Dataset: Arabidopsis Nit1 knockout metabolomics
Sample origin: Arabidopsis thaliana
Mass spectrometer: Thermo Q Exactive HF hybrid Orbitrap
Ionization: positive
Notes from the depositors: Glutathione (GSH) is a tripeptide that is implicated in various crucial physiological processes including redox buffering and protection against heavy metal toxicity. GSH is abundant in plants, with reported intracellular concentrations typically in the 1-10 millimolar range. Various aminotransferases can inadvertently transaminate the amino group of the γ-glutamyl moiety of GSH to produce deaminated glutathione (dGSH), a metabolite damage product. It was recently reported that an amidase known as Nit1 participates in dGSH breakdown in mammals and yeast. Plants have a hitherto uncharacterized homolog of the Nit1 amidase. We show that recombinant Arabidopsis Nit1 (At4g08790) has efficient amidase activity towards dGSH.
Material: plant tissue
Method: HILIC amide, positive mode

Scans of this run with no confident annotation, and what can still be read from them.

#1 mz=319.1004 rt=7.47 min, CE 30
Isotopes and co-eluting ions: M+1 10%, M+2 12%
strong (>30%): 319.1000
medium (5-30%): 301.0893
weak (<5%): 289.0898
Best ion formula, uncertain: C11H20NaO9+. (p = 0.65).
Peak assignments: 319.1000 = C11H20NaO9+ (precursor); 301.0893 = C11H18NaO8+ (loss of H2O); 289.0898 = C10H18NaO8+ (loss of CH2O)

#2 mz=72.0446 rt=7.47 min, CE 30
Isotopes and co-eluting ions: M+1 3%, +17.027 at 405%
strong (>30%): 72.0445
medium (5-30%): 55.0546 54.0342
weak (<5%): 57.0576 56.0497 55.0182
Ion C3H6NO+, likely [M+H]+ of C3H5NO; structure open. (p = 0.99).
Peak assignments: 72.0445 = C3H6NO+ (precursor); 55.0182 = C3H3O+ (loss of NH3); 54.0342 = C3H4N+ (loss of H2O)
Chance of each structure for C3H5NO [M+H]+: 1-iminopropan-2-one, CC(=O)C=N, p=10%; 2-iminopropanal, CC(=N)C=O, p=7%; 3-hydroxypropanonitrile, N#CCCO, p=6%; 3-methyloxiran-2-imine, CC1OC1=N, p=5%; not listed, p=72%

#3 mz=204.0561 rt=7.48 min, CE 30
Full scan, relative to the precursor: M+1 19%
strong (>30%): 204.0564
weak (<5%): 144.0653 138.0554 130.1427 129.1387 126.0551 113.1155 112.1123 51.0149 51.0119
Best ion formula, uncertain: C6H12NaO6+. The selected precursor is its M+1 isotope peak.

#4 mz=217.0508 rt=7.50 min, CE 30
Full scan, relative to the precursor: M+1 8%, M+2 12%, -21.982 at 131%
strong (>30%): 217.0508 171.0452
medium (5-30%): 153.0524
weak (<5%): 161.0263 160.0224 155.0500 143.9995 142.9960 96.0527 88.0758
Best ion formula, uncertain: C7H14NaO4S+. (p = 0.57).
Peak assignments: 217.0508 = C7H14NaO4S+ (precursor); 171.0452 = C6H12NaO2S+ (loss of CH2O2); 161.0263 = C6H9O3S+ (loss of CH5NaO); 155.0500 = C6H12NaOS+ (loss of CH2O3); 153.0524 = C6H10NaO3+ (loss of CH4OS)

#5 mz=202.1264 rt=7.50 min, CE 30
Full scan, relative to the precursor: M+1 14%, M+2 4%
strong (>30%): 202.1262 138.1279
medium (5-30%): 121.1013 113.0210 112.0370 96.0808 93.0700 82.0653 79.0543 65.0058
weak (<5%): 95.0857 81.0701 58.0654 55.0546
[M+H]+ of C10H19NOS, probably 9-methanesulfinylnonanenitrile, C[S+]([O-])CCCCCCCCC#N. Likely class: Sulfoxides. (p = 0.76).
Peak assignments: 202.1262 = C10H20NOS+ (precursor); 138.1279 = C9H16N+ (loss of CH4OS); 121.1013 = C9H13+ (loss of CH7NOS); 96.0808 = C6H10N+; 95.0857 = C7H11+; 93.0700 = C7H9+; 82.0653 = C5H8N+; 81.0701 = C6H9+; 79.0543 = C6H7+; 65.0058 = CH5OS+; 58.0654 = C3H8N+; 55.0546 = C4H7+
Chance of each structure for C10H19NOS [M+H]+: 9-methanesulfinylnonanenitrile, C[S+]([O-])CCCCCCCCC#N, p=76%; not listed, p=24%

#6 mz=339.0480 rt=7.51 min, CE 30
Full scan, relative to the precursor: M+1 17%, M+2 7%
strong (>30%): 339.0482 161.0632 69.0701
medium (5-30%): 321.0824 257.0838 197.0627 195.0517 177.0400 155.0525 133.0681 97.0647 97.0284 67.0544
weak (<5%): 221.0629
Small ions: 97.0647 C6H9O+, 97.0284 C5H5O2+, 69.0701 C5H9+, 67.0544 C5H7+. No confident formula. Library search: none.

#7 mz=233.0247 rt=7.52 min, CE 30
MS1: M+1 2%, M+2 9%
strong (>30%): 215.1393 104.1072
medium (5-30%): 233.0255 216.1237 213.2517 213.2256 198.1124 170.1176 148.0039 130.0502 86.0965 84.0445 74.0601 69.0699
Small ions: 130.0502 C5H8NO3+, 84.0445 C4H6NO+, 74.0601 C3H8NO+, 69.0699 C5H9+. Possible markers: 84.0445 (glutamate or glutamine fragment). No confident formula. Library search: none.

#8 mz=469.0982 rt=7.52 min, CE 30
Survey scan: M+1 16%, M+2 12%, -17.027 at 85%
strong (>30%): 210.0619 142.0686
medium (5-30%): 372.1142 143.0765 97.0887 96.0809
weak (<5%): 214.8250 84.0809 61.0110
[M+NH4]+ of C13H25NO10S3, probably (Methylsulfinyl)pentyl glucosinolate, C[S+]([O-])CCCCCC(=NOS(=O)(=O)O)SC1OC(CO)C(O)C(O)C1O. Likely class: Organooxygen compounds. (p = 0.79).
Peak assignments: 372.1142 = C13H26NO7S2+ (loss of H3NO3S); 142.0686 = C7H12NS+; 96.0809 = C6H10N+
Chance of each structure for C13H25NO10S3 [M+NH4]+: (Methylsulfinyl)pentyl glucosinolate, C[S+]([O-])CCCCCC(=NOS(=O)(=O)O)SC1OC(CO)C(O)C(O)C1O, p=79%; not listed, p=21%

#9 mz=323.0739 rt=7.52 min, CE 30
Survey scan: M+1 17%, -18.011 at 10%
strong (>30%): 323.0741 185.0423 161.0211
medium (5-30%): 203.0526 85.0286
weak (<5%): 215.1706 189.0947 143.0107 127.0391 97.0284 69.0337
[M+Na]+ of C13H16O8; a weak lead is Benzoic acid + 1O, O-Hex, O=C(O)c1ccccc1OC1OC(CO)C(O)C(O)C1O or something close to it. Likely class: Organooxygen compounds. (p = 0.53).
Peak assignments: 323.0741 = C13H16NaO8+ (precursor); 203.0526 = C6H12NaO6+; 185.0423 = C6H10NaO5+; 161.0211 = C7H6NaO3+; 127.0391 = C6H7O3+; 97.0284 = C5H5O2+; 85.0286 = C4H5O2+
Chance of each structure for C13H16O8 [M+Na]+: Benzoic acid + 1O, O-Hex, O=C(O)c1ccccc1OC1OC(CO)C(O)C(O)C1O, p=13%; glucosyl salicylate, O=C(OC1OC(CO)C(O)C(O)C1O)c1ccccc1O, p=6%; not listed, p=81%

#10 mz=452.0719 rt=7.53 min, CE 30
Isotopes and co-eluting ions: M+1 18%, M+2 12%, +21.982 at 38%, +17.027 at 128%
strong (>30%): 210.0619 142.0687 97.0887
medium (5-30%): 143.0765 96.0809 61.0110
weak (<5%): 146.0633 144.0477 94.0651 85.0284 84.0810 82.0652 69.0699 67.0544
[M+H]+ of C13H25NO10S3, probably (Methylsulfinyl)pentyl glucosinolate, C[S+]([O-])CCCCCC(=NOS(=O)(=O)O)SC1OC(CO)C(O)C(O)C1O. Likely class: Organooxygen compounds. (p = 0.87).
Peak assignments: 142.0687 = C7H12NS+; 96.0809 = C6H10N+; 84.0810 = C5H10N+; 67.0544 = C5H7+; 61.0110 = C2H5S+
Chance of each structure for C13H25NO10S3 [M+H]+: (Methylsulfinyl)pentyl glucosinolate, C[S+]([O-])CCCCCC(=NOS(=O)(=O)O)SC1OC(CO)C(O)C(O)C1O, p=87%; not listed, p=13%

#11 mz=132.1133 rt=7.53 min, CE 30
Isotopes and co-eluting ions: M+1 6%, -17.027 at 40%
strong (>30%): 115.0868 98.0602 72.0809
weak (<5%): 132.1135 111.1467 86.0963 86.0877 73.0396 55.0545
Tentatively N-carbamoylputrescine, NCCCCNC(N)=O (C5H13N3O, [M+H]+). Likely class: Carboximidic acids and derivatives. (p = 0.69).
Peak assignments: 132.1135 = C5H14N3O+ (precursor); 115.0868 = C5H11N2O+ (loss of NH3); 72.0809 = C4H10N+ (loss of CH4N2O); 55.0545 = C4H7+ (loss of CH7N3O)
Chance of each structure for C5H13N3O [M+H]+: N-carbamoylputrescine, NCCCCNC(N)=O, p=69%; not listed, p=31%

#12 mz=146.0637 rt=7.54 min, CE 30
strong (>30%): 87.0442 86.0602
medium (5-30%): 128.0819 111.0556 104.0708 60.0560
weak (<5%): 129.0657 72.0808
Best ion formula, uncertain: C6H12NOS+. This scan alone may not settle the call. The spectrum may be mixed.

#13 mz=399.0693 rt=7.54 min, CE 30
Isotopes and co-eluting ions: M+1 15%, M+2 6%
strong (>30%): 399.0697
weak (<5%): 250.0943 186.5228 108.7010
Composition C15H20KO10+; not identified further. This ion alone may not settle the call.

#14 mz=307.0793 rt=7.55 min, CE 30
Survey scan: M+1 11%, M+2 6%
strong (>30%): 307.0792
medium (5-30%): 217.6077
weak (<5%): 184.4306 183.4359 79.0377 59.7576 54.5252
Best ion formula, uncertain: C10H20KO8+. This ion alone may not settle the call.

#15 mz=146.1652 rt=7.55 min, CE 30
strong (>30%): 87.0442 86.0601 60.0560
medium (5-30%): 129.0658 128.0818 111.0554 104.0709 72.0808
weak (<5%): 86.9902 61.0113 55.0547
Composition C7H20N3+; not identified further. Much of the strong signal is not assigned to this ion. The spectrum may be mixed.
